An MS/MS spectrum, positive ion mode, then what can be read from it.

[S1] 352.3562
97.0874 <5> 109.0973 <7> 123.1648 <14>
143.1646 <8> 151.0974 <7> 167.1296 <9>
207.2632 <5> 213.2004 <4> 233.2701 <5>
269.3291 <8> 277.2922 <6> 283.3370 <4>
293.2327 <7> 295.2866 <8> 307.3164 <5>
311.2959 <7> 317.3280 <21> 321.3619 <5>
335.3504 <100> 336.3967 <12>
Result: Best ion formula, uncertain: C23H46NO+. tR 38.7 min.

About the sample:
Organism or sample type: Homo sapiens
Instrument: LTQ Orbitrap Velos
Time: 0 h
Treatment: mock infection (control)
Method: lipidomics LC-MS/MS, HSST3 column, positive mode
Material: primary lung fibroblasts
Study: Primary human fibroblasts Lipidome response to an icMERS coronavirus (GNPS)
